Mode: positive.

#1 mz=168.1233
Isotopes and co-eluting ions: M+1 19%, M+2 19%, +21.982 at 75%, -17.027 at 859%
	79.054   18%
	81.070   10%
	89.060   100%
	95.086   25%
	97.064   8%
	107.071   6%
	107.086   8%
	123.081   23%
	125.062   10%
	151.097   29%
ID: Likely Triethylene glycol, OCCOCCOCCO (C6H14O4, [M+NH4]+). tR 3.3 min. Collision energy 20.
Fragment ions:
151.097 C6H15O4+ loss of NH3
107.071 C4H11O3+ loss of C2H7NO
97.064 C6H9O+ loss of H9NO3
89.060 C4H9O2+ loss of C2H9NO2
79.054 C6H7+ loss of H11NO4
Chance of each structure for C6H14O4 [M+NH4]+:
0.78 Triethylene glycol, OCCOCCOCCO
0.22 none of these

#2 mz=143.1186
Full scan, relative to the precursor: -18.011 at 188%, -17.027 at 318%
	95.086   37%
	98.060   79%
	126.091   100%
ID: C7H15N2O+; most likely C7H14N2O as [M+H]+. No structure assigned. tR 3.3 min. Collision energy 20.
Fragment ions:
126.091 C7H12NO+ loss of NH3
98.060 C5H8NO+ loss of C2H7N
Chance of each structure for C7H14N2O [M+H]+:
0.07 N-(3-aminopropyl)cyclopropanecarboxamide, NCCCNC(=O)C1CC1
0.06 1-(3-aminopropyl)pyrrolidin-2-one, NCCCN1CCCC1=O
0.87 none of these

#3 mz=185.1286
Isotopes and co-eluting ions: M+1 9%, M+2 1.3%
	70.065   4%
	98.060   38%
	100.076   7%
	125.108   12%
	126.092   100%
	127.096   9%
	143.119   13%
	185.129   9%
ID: Likely N-[3-(2-oxopyrrolidin-1-yl)propyl]acetamide, CC(=O)NCCCN1CCCC1=O (C9H16N2O2, [M+H]+). tR 3.4 min. Collision energy 20.
Fragment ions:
185.129 precursor
143.119 C7H15N2O+ loss of C2H2O
126.092 C7H12NO+ loss of C2H5NO
125.108 C7H13N2+ loss of C2H4O2
100.076 C5H10NO+ loss of C4H7NO
98.060 C5H8NO+ loss of C4H9NO
Chance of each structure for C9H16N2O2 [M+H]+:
0.78 N-[3-(2-oxopyrrolidin-1-yl)propyl]acetamide, CC(=O)NCCCN1CCCC1=O
0.22 none of these

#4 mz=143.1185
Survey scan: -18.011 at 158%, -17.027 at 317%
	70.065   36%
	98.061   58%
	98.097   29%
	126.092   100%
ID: Likely 1-(3-aminopropyl)pyrrolidin-2-one, NCCCN1CCCC1=O (C7H14N2O, [M+H]+). Class: Pyrrolidines. tR 3.4 min. Collision energy 20.
Fragment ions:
126.092 C7H12NO+ loss of NH3
98.097 C6H12N+ loss of CH3NO
98.061 C5H8NO+ loss of C2H7N
70.065 C4H8N+ pyrrolinium (proline/pyrrolidine immonium)
Chance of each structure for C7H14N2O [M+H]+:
0.76 1-(3-aminopropyl)pyrrolidin-2-one, NCCCN1CCCC1=O
0.24 none of these

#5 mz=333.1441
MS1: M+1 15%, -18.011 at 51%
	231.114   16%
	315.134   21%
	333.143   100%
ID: Tentative composition C17H21N2O5+. A better scan would help confirm this. tR 3.4 min. Collision energy 20.
Fragment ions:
333.143 precursor
315.134 C17H19N2O4+ loss of H2O
231.114 C13H15N2O2+

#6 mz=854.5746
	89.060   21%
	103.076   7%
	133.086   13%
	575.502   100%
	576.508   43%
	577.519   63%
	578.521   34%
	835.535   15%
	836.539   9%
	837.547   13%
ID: Tentative composition C43H85NO13P+. A better scan would help confirm this. The spectrum may be mixed. tR 3.5 min. Collision energy 20.
Fragment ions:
837.547 C43H82O13P+ loss of NH3
577.519 C37H69O4+
575.502 C37H67O4+
133.086 C6H13O3+
103.076 C5H11O2+
89.060 C4H9O2+

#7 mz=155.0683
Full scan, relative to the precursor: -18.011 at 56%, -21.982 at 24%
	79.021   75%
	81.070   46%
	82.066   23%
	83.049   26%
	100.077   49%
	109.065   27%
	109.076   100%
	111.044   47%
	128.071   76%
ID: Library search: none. No formula scored well. By mass alone: 82.066 C5H8N+. tR 3.5 min. Collision energy 20.

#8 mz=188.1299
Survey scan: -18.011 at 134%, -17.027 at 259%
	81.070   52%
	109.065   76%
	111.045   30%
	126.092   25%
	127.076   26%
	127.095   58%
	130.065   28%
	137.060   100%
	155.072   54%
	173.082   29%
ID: Tentative composition C9H18NO3+. This ion alone may not settle the call. Much of the strong signal is not assigned to this ion. tR 3.6 min. Collision energy 20.

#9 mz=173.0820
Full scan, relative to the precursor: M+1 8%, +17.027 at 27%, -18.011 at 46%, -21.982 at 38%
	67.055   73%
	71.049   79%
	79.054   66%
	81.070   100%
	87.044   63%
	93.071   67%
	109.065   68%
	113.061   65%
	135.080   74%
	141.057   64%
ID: Tentative composition C8H13O4+. tR 3.6 min. Collision energy 20.
Fragment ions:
141.057 C7H9O3+ loss of CH4O
113.061 C6H9O2+ loss of C2H4O2
109.065 C7H9O+ loss of CH2O2 + H2O
93.071 C7H9+ loss of CH4O4
87.044 C4H7O2+ loss of C4H6O2
81.070 C6H9+ loss of C2H4O4
79.054 C6H7+ loss of C2H6O4
71.049 C4H7O+
67.055 C5H7+

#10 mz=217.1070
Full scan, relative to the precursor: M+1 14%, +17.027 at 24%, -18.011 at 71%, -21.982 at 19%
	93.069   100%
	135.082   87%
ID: Ion formula C10H17O5+; adduct and structure open. This ion alone may not settle the call. tR 3.6 min. Collision energy 20.
Fragment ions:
135.082 C9H11O+ loss of CH6O4
93.069 C7H9+

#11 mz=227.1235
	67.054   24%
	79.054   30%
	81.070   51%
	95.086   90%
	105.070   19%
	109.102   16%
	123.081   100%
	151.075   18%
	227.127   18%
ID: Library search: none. Ranked ion formulas (unconfirmed): C11H19N2OS+ (91% of fragment height). By mass alone: 109.102 C8H13+. tR 3.6 min. Collision energy 20.

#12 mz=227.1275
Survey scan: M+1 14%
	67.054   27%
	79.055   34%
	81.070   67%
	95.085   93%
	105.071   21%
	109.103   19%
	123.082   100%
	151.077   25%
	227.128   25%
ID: C12H19O4+; most likely C12H18O4 as [M+H]+. No structure assigned. tR 3.7 min. Collision energy 20.
Fragment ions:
227.128 precursor
151.077 C9H11O2+ loss of C3H8O2
123.082 C8H11O+
109.103 C8H13+
105.071 C8H9+
95.085 C7H11+
81.070 C6H9+
79.055 C6H7+
67.054 C5H7+

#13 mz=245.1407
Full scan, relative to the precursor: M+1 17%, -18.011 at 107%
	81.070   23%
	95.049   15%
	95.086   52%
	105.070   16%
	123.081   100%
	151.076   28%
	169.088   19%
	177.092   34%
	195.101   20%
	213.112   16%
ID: Tentative composition C12H21O5+. This ion alone may not settle the call. tR 3.7 min. Collision energy 20.
Fragment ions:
213.112 C11H17O4+ loss of CH4O
195.101 C11H15O3+ loss of CH6O2
177.092 C11H13O2+ loss of CH8O3
169.088 C9H13O3+ loss of C3H8O2
151.076 C9H11O2+ loss of C3H10O3
123.081 C8H11O+
105.070 C8H9+
95.086 C7H11+
95.049 C6H7O+
81.070 C6H9+

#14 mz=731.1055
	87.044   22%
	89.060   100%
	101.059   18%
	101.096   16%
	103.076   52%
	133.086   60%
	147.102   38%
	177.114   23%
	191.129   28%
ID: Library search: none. Ranked ion formulas (unconfirmed): C32H27O20+ (100% of fragment height). By mass alone: 89.060 C4H9O2+, 87.044 C4H7O2+. Possible markers: 89.060 (polyethylene glycol unit). The spectrum may be mixed. tR 3.7 min. Collision energy 20.

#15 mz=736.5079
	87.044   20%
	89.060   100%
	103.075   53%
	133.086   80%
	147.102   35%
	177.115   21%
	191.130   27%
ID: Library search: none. Ranked ion formulas (unconfirmed): C38H75NO10P+ (100% of fragment height). By mass alone: 89.060 C4H9O2+, 87.044 C4H7O2+. Possible markers: 89.060 (polyethylene glycol unit). The spectrum may be mixed. tR 3.7 min. Collision energy 20.

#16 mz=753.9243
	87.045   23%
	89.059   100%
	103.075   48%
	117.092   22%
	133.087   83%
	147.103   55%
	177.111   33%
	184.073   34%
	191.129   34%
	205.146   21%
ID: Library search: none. No formula scored well. By mass alone: 89.059 C4H9O2+, 87.045 C4H7O2+. Possible markers: 89.059 (polyethylene glycol unit). The spectrum may be mixed. tR 3.7 min. Collision energy 20.

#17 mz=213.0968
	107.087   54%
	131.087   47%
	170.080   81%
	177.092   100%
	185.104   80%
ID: Tentative composition C8H13N4O3+. A better scan would help confirm this. tR 3.8 min. Collision energy 20.

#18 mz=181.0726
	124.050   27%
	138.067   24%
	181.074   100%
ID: C7H9N4O2+; most likely C7H8N4O2 as [M+H]+. No structure assigned. tR 3.8 min. Collision energy 20.
Fragment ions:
181.074 precursor
138.067 C6H8N3O+ loss of HNCO
124.050 C5H6N3O+ loss of C2H3NO
Chance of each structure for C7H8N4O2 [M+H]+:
0.18 Paraxanthine, Cn1c(O)nc2ncn(C)c2c1=O
0.06 Theophylline, Cn1c(=O)c2[nH]cnc2n(C)c1=O
0.76 none of these

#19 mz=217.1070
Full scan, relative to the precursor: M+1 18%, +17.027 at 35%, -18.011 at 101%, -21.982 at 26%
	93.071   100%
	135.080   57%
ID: C10H17O5+; most likely C10H16O5 as [M+H]+. No structure assigned. A better scan would help confirm this. tR 3.9 min. Collision energy 20.
Fragment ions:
135.080 C9H11O+ loss of CH6O4
93.071 C7H9+

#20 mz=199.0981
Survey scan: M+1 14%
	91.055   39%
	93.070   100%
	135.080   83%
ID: C10H15O4+; most likely C10H14O4 as [M+H]+. No structure assigned. A better scan would help confirm this. tR 3.9 min. Collision energy 20.
Fragment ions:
135.080 C9H11O+ loss of CH2O2 + H2O
93.070 C7H9+
91.055 C7H7+

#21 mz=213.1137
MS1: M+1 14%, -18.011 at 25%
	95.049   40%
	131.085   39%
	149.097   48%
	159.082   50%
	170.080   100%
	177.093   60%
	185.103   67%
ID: C11H17O4+; most likely C11H16O4 as [M+H]+. No structure assigned. A better scan would help confirm this. tR 3.9 min. Collision energy 20.
Fragment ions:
177.093 C11H13O2+ loss of 2 H2O
159.082 C11H11O+ loss of 3 H2O
149.097 C10H13O+ loss of CH2O2 + H2O
131.085 C10H11+ loss of CH6O4
95.049 C6H7O+

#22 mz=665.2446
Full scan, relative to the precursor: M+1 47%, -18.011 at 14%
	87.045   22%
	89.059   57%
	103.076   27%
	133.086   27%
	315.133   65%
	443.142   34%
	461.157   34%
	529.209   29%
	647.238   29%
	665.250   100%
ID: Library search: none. No formula scored well. Precursor loses H2O to 647.238. By mass alone: 89.059 C4H9O2+, 87.045 C4H7O2+. Possible markers: 89.059 (polyethylene glycol unit). tR 3.9 min. Collision energy 20.

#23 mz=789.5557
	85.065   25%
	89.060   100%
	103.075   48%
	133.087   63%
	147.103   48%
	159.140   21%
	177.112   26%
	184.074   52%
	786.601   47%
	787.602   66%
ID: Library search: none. No formula scored well. By mass alone: 89.060 C4H9O2+. Possible markers: 89.060 (polyethylene glycol unit). The spectrum may be mixed. tR 4.0 min. Collision energy 20.

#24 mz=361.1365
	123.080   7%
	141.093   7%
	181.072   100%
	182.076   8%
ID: [2M+H]+ of C7H8N4O2; a weak lead is Theobromine, Cn1cnc2c1c(=O)[nH]c(=O)n2C or something close to it. This ion alone may not settle the call. tR 4.1 min. Collision energy 20.
Fragment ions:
181.072 C7H9N4O2+
141.093 C8H13O2+
123.080 C8H11O+

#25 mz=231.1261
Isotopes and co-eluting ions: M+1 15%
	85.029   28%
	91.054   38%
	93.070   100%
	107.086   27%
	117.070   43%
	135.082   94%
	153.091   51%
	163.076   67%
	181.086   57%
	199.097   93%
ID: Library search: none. Ranked ion formulas (unconfirmed): C12H15N4O+ (90% of fragment height). tR 4.1 min. Collision energy 20.

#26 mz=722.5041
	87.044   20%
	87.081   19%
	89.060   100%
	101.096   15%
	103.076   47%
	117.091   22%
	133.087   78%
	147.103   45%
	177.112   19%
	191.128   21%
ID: Tentative composition C37H72NO12+. This spectrum alone may not be enough to confirm it. The spectrum may be mixed. tR 4.1 min. Collision energy 20.
Fragment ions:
191.128 C9H19O4+
177.112 C8H17O4+
147.103 C7H15O3+
133.087 C6H13O3+
117.091 C6H13O2+
103.076 C5H11O2+
101.096 C6H13O+
89.060 C4H9O2+
87.081 C5H11O+
87.044 C4H7O2+
Chance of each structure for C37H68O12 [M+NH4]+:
0.10 CCCCCCCCCc1ccc(OCCOCCOCCOCCOCCOCCOCCOCCOCCOCCOCCO)cc1
0.90 none of these

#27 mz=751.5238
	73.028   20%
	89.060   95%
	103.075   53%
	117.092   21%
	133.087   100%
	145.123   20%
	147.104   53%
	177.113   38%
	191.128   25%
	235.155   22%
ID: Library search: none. Ranked ion formulas (unconfirmed): C39H75O13+ (100% of fragment height). By mass alone: 89.060 C4H9O2+, 73.028 C3H5O2+. Possible markers: 89.060 (polyethylene glycol unit). The spectrum may be mixed. tR 4.1 min. Collision energy 20.

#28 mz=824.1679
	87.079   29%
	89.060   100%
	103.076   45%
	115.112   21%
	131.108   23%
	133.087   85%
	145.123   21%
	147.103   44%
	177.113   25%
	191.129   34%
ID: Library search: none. No formula scored well. By mass alone: 131.108 C7H15O2+, 89.060 C4H9O2+. Possible markers: 89.060 (polyethylene glycol unit). The spectrum may be mixed. tR 4.1 min. Collision energy 20.

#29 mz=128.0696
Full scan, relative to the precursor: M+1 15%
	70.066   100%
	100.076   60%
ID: Ion formula C6H10NO2+; adduct and structure open. Possibly formed in the source. tR 4.1 min. Collision energy 20.
Fragment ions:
100.076 C5H10NO+ loss of CO
70.066 C4H8N+ loss of C2H2O2

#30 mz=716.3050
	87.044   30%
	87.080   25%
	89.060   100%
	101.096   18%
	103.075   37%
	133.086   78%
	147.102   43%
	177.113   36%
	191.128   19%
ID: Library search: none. No formula scored well. By mass alone: 89.060 C4H9O2+, 87.044 C4H7O2+. Possible markers: 89.060 (polyethylene glycol unit). The spectrum may be mixed. tR 4.1 min. Collision energy 20.

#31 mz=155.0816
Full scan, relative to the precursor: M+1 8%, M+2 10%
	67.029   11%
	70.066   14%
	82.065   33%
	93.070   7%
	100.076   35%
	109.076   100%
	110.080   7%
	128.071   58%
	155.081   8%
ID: Likely 1-(cyanomethyl)pyrrolidine-2-carboxylic acid, N#CCN1CCCC1C(=O)O (C7H10N2O2, [M+H]+). Class: Carboxylic acids and derivatives. tR 4.2 min. Collision energy 20.
Fragment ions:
155.081 precursor
128.071 C6H10NO2+ loss of HCN
109.076 C6H9N2+ loss of CH2O2
100.076 C5H10NO+ loss of C2HNO
82.065 C5H8N+ loss of C2H3NO2
70.066 C4H8N+ pyrrolinium (proline/pyrrolidine immonium)
67.029 C3H3N2+ loss of C4H8O2
Chance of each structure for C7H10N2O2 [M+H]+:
0.72 1-(cyanomethyl)pyrrolidine-2-carboxylic acid, N#CCN1CCCC1C(=O)O
0.28 none of these

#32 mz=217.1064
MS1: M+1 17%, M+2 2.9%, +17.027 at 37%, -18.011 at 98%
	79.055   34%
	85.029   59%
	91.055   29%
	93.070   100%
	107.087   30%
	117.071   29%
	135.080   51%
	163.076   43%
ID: C10H17O5+; most likely C10H16O5 as [M+H]+. No structure assigned. tR 4.2 min. Collision energy 20.
Fragment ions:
163.076 C10H11O2+ loss of 3 H2O
135.080 C9H11O+ loss of CH6O4
117.071 C9H9+
107.087 C8H11+
93.070 C7H9+
91.055 C7H7+
85.029 C4H5O2+
79.055 C6H7+

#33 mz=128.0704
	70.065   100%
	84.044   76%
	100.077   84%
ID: Ion formula C6H10NO2+; adduct and structure open. Possibly formed in the source. tR 4.2 min. Collision energy 20.
Fragment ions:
100.077 C5H10NO+ loss of CO
84.044 C4H6NO+ loss of C2H4O
70.065 C4H8N+ loss of C2H2O2

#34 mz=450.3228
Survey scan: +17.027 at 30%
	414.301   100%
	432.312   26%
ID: Glycoursodeoxycholic acid, CC(CCC(=O)NCC(=O)O)C1CCC2C3C(O)CC4CC(O)CCC4(C)C3CCC12C or a close isomer (C26H43NO5, [M+H]+). tR 4.2 min. Collision energy 20.
Fragment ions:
432.312 C26H42NO4+ loss of H2O
414.301 C26H40NO3+ loss of 2 H2O
Chance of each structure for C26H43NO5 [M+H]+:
0.16 glycodeoxycholic acid, CC(CCC(=O)NCC(=O)O)C1CCC2C3CCC4CC(O)CCC4(C)C3CC(O)C12C
0.04 Glycoursodeoxycholic acid, CC(CCC(=O)NCC(=O)O)C1CCC2C3C(O)CC4CC(O)CCC4(C)C3CCC12C
0.80 none of these

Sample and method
Organism or sample type: Homo sapiens
MS platform: Bruker Impact II QqTOF
Study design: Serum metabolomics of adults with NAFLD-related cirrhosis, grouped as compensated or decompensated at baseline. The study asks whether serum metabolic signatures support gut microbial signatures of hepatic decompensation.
Sample: clinical group: compensated NAFLD-related cirrhosis; material: serum; method: HILIC; SeQuant ZIC-pHILIC Column; Bruker Impact II QqTOF; chromatography: HILIC; SeQuant ZIC-pHILIC Column
Study: Cirrhosis-related metabolomics study
